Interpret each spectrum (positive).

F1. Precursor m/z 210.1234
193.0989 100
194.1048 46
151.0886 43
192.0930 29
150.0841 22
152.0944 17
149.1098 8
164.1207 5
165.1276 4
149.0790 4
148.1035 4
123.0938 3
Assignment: Ion formula probably C10H16N3O2+. RT = 263 s

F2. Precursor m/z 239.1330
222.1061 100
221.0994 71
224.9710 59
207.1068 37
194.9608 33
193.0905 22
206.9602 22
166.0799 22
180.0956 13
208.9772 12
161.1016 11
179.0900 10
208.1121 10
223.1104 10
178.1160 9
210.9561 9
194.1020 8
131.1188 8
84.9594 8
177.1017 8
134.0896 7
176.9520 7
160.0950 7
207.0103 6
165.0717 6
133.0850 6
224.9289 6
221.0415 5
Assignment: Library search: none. No confident formula. Mass differences fit NH3 to 222.1061, CH4O to 207.1068, C2H6O to 193.0905. RT = 266 s

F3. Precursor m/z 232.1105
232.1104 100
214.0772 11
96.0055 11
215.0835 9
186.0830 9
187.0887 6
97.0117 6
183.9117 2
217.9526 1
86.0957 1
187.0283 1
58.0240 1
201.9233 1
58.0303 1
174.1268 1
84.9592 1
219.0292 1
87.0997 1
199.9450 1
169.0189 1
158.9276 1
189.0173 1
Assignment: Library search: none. No confident formula. Mass differences fit NH3 to 215.0835, CH3NO to 187.0887. RT = 263 s

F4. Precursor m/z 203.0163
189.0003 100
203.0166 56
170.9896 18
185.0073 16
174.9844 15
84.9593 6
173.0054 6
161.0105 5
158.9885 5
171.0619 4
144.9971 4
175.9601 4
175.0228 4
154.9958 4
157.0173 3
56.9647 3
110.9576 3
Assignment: Reads as calcium adduct ion (CaC5H11N2O2S+). Estimated probability 0.80. RT = 260 s

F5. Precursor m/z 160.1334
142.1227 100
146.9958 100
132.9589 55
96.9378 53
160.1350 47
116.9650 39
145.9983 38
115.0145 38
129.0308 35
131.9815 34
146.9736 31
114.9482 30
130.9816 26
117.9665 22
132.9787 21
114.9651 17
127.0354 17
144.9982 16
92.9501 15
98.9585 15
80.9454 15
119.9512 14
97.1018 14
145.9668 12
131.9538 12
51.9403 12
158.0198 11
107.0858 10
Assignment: Ion formula probably C8H18NO2+. Some main peaks are unassigned, so the spectrum may be mixed. RT = 260 s

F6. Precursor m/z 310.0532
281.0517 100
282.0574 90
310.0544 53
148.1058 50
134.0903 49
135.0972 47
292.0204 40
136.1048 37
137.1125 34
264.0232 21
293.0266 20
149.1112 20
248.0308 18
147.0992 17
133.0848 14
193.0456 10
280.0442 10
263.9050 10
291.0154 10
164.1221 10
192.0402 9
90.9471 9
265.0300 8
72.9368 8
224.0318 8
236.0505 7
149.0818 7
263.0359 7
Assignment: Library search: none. No confident formula. Mass differences fit NH3 to 293.0266, CO to 282.0574. RT = 263 s

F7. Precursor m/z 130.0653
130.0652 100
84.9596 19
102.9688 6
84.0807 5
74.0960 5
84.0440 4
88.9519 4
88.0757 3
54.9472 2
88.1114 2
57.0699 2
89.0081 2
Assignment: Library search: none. No confident formula. RT = 265 s

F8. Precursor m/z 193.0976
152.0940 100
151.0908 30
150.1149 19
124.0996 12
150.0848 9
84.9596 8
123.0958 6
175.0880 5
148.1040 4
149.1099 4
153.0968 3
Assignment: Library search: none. Tentative formulas, best first: C10H13N2O2+, score 0.48. RT = 263 s

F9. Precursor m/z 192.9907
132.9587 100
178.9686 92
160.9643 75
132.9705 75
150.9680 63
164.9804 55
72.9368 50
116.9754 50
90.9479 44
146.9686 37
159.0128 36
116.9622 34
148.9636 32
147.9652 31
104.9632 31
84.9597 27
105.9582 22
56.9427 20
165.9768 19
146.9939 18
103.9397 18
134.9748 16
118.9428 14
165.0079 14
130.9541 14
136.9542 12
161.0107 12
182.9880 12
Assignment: Likely inorganic or metal-containing ion. Estimated probability 0.80. RT = 260 s

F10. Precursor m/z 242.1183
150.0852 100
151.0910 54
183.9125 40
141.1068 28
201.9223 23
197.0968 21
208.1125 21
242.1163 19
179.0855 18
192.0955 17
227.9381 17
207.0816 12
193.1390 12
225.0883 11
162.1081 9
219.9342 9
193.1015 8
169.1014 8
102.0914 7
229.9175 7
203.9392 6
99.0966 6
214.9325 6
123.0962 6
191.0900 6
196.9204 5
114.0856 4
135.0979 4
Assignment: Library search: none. No confident formula. Mass differences fit H2O + NH3 to 207.0816, CH3NO to 197.0968. RT = 264 s

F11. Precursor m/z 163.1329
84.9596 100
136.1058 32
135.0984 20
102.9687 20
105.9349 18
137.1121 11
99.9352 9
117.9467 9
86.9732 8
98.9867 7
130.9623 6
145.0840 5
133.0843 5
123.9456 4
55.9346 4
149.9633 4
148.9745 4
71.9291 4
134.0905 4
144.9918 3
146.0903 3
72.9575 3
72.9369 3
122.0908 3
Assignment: Likely inorganic or metal-containing ion. Estimated probability 0.80. RT = 266 s

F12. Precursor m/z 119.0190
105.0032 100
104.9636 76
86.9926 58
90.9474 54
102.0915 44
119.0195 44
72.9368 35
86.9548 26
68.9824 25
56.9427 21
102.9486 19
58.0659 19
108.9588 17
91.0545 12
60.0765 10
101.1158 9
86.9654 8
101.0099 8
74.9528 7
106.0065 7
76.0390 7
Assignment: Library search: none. No confident formula. Mass differences fit CH4O to 86.9926. RT = 266 s

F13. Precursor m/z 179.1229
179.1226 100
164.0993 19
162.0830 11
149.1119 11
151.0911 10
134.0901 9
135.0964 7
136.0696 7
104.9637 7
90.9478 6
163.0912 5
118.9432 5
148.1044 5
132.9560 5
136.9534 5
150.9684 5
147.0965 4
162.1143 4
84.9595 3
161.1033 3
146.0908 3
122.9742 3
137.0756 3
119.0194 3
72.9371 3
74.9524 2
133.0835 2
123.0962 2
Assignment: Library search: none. No confident formula. Mass differences fit C2H4 to 151.0911, CH2O to 149.1119, CH4O to 147.0965. RT = 264 s

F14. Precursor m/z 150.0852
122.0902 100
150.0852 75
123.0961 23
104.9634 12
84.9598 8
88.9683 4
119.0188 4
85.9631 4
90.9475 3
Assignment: Likely inorganic or metal-containing ion. A better scan would help confirm this. Estimated probability 0.78. RT = 263 s

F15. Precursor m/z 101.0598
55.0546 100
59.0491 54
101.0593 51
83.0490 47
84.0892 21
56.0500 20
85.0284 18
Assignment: Tentatively 5-valerolactone, O=C1CCCCO1 or a related isomer (C5H8O2, [M+H]+). Estimated probability 0.54. RT = 260 s.
Fragment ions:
- 55.0546 = C4H7+ loss of CH2O2
- 59.0491 = C3H7O+ loss of C2H2O
- 83.0490 = C5H7O+ loss of H2O
- 85.0284 = C4H5O2+ loss of CH4
- 101.0593 = C5H9O2+ precursor
Structure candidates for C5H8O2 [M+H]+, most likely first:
- 0.30 5-valerolactone, O=C1CCCCO1
- 0.06 Gamma-Valerolactone, CC1CCC(=O)O1
- 0.04 4-pentenoic acid, C=CCCC(=O)O
- 0.60 none of these

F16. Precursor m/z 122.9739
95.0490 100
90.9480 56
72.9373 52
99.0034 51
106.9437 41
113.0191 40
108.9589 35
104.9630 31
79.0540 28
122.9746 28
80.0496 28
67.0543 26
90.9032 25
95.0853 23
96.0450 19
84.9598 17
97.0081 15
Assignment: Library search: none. No confident formula. Mass differences fit H2O to 104.9630, CH4O to 90.9480. RT = 258 s

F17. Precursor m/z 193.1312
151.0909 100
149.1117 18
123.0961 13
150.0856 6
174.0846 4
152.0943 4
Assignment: Likely inorganic or metal-containing ion. A better scan would help confirm this. Estimated probability 0.78. RT = 262 s

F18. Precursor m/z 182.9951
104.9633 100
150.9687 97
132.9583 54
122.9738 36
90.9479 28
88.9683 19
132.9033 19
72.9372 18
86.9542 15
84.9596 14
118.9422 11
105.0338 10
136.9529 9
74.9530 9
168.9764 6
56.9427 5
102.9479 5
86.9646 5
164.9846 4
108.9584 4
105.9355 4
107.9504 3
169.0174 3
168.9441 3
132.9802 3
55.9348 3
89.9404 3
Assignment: Likely inorganic or metal-containing ion. Estimated probability 0.80. RT = 262 s

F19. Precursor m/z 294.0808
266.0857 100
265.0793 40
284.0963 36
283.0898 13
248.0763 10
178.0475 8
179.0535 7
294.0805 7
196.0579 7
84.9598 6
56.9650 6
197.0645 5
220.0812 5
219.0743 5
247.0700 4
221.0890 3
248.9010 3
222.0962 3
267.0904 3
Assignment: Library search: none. No confident formula. Mass differences fit CO to 266.0857, CH2O2 to 248.0763. RT = 263 s

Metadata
Source: Mus musculus
MS platform: Q Exactive HF
Sample: material: pancreatic islets
Project: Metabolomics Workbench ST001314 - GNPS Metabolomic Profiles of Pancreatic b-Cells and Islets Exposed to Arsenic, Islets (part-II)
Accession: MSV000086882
